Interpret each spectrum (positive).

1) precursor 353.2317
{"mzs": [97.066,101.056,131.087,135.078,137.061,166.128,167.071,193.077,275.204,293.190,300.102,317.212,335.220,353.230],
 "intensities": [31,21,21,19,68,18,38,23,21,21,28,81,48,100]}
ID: Best ion formula, uncertain: C20H33O5+. RT = 4.6 min

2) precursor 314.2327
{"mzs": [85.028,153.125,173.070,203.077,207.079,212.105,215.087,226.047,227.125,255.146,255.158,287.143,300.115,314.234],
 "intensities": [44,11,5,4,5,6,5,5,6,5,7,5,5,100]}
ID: Precursor loses C3H9N to 255.158. Formula: undetermined. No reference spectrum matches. RT = 4.4 min

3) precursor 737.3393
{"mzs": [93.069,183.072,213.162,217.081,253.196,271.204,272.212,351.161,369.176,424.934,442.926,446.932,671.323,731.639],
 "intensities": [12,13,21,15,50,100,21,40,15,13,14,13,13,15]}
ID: Best ion formula, uncertain: C38H57O10S2+. This ion alone may not settle the call. RT = 4.4 min

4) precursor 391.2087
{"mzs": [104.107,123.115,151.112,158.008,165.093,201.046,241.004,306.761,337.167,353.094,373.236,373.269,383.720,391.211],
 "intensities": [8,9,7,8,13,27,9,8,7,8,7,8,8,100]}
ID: Fragments with one fitting formula: 151.112 C10H15O+, 104.107 C5H14NO+. Commonly read as 104.107 (choline), though other structures fit. Formula: undetermined. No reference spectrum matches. RT = 4.5 min

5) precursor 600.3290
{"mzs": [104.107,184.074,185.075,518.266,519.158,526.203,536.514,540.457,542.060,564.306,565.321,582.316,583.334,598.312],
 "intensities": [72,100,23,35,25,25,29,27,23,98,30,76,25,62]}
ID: Best ion formula, uncertain: C30H51NO9P+. RT = 4.6 min

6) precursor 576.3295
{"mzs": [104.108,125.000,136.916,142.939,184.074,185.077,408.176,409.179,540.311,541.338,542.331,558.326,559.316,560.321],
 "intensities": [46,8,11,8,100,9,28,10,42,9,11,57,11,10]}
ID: Best ion formula, uncertain: C28H51NO9P+. A better scan would help confirm this. RT = 4.7 min

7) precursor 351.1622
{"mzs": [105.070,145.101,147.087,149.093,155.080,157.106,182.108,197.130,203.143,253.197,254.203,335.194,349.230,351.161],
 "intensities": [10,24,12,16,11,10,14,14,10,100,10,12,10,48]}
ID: Best ion formula, uncertain: C19H27O4S+. RT = 4.4 min

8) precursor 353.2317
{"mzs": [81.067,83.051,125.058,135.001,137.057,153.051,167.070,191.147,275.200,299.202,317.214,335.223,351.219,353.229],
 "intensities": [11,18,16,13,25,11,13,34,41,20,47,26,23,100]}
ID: Formula: undetermined. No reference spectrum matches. RT = 4.6 min

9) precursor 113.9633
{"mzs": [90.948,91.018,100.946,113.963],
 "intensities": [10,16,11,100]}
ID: Likely iron adduct ion: FeC2H4NO+. A better scan would help confirm this. Estimated probability 0.94. RT = 4.5 min

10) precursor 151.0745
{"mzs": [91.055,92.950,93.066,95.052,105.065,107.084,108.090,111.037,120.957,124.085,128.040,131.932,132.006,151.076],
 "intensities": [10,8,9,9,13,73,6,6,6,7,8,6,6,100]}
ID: Precursor loses CO2 to 107.084. Formula: undetermined. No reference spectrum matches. RT = 4.1 min

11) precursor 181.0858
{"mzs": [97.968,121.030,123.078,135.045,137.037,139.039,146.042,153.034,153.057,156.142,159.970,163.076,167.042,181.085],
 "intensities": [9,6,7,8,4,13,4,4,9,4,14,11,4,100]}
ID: Likely formula C10H12O3 ([M+H]+, ion C10H13O3+). RT = 4.5 min

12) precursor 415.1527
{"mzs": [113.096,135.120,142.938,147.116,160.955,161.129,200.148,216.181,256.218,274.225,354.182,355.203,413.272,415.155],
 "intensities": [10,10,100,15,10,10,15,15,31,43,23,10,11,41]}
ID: Fragments with one fitting formula: 113.096 C7H13O+. Formula: undetermined. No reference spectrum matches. RT = 4.7 min

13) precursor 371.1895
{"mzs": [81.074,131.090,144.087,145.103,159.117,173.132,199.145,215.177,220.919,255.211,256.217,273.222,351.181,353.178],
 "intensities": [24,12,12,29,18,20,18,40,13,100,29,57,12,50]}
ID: Best ion formula, uncertain: C19H31O5S+. Some main peaks are unassigned, so the spectrum may be mixed. RT = 4.7 min

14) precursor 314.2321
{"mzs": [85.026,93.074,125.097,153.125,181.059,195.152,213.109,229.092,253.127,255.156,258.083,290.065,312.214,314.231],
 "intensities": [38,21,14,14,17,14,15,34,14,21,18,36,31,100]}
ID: The ion is C17H32NO4+. A better scan would help confirm this. Some main peaks are unassigned, so the spectrum may be mixed. RT = 4.3 min

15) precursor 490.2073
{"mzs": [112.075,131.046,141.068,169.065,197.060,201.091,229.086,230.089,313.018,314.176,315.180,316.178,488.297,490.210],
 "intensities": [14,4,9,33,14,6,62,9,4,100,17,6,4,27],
 "ann": ["C6H10NO+","","","C12H9O+","C13H9O2+","C13H13O2+","C14H13O3+","","","","","","","C25H32NO9+ (precursor)"]}
ID: Likely formula C25H31NO9 ([M+H]+, ion C25H32NO9+). Estimated probability 0.85. RT = 4.2 min.
Chance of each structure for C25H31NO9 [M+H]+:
- 0.15 COc1cc(C=CC=CC=CC(=O)N2CCCCC2)ccc1OC1OC(C(=O)O)C(O)C(O)C1O (in silico)
- 0.85 other

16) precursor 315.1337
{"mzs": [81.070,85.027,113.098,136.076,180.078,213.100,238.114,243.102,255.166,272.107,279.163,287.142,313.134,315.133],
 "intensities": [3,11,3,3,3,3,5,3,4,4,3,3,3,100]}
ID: Best ion formula, uncertain: C17H19N2O4+. A better scan would help confirm this. RT = 4.6 min

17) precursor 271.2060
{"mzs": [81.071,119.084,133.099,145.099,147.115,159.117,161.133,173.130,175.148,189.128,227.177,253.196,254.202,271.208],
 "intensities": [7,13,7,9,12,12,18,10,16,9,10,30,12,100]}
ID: Fragments with one fitting formula: 159.117 C12H15+. Formula: undetermined. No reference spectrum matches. RT = 4.4 min

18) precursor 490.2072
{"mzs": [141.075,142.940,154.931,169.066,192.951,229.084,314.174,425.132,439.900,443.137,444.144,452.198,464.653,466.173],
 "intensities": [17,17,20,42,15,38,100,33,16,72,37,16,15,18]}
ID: Best ion formula, uncertain: C25H32NO9+. Some main peaks are unassigned, so the spectrum may be mixed. RT = 4.3 min

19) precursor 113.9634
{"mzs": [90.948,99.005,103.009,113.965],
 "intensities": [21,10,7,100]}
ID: Likely inorganic or metal-containing ion. A better scan would help confirm this. Estimated probability 0.78. RT = 4.6 min

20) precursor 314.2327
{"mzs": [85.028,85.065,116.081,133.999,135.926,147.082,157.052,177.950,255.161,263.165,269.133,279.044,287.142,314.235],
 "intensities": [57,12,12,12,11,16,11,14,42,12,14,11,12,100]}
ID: Fragments with one fitting formula: 85.065 C5H9O+, 85.028 C4H5O2+. Formula: undetermined. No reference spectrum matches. RT = 4.3 min

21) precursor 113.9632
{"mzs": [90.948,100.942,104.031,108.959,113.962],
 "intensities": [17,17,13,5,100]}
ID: Likely inorganic or metal-containing ion. Estimated probability 0.65. RT = 4.6 min

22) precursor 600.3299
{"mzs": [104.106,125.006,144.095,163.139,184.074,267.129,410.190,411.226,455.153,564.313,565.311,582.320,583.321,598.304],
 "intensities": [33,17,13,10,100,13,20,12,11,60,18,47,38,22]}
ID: The ion is C30H51NO9P+. RT = 4.6 min

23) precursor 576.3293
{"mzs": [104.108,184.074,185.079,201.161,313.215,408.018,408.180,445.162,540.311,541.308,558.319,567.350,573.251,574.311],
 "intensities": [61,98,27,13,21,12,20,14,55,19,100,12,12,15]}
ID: Best ion formula, uncertain: C28H51NO9P+. RT = 4.7 min

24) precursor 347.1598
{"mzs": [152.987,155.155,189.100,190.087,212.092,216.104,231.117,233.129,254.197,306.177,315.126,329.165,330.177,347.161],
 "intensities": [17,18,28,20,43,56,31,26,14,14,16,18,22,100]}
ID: The ion is C18H23N2O5+. A better scan would help confirm this. RT = 4.2 min

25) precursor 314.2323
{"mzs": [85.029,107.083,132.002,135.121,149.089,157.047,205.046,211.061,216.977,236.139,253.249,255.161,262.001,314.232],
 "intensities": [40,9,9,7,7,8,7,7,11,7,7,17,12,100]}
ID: The ion is C17H32NO4+. A better scan would help confirm this. RT = 4.3 min

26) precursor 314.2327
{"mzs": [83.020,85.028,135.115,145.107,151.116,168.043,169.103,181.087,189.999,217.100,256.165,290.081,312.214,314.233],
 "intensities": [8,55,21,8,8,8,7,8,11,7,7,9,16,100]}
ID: Best ion formula, uncertain: C17H32NO4+. RT = 4.5 min

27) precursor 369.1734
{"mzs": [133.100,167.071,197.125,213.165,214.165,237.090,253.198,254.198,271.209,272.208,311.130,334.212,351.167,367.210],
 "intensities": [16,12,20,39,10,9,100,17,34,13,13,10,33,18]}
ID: Likely formula C19H28O5S ([M+H]+, ion C19H29O5S+). RT = 4.4 min

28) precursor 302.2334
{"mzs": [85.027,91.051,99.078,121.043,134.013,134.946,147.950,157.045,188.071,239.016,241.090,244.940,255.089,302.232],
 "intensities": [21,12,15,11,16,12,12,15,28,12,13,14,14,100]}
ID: Best ion formula, uncertain: C16H32NO4+. A better scan would help confirm this. Some main peaks are unassigned, so the spectrum may be mixed. RT = 4.2 min

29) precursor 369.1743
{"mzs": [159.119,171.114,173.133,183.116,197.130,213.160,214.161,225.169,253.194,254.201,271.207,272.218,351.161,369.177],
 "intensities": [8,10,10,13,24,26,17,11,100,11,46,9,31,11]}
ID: The ion is C19H29O5S+. A better scan would help confirm this. Some main peaks are unassigned, so the spectrum may be mixed. RT = 4.3 min

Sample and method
Organism: Homo sapiens
Mass spectrometer: maXis 4G
Preparation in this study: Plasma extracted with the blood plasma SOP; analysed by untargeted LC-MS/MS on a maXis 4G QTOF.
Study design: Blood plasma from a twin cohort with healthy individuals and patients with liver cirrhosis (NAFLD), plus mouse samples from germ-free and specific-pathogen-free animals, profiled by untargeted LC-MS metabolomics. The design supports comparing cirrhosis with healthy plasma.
Material: blood plasma
Clinical group: healthy
Study: Nobel twin study blood plasma
Keywords: blood, serum, twins, NAFLD, Cirrhosis
Accession: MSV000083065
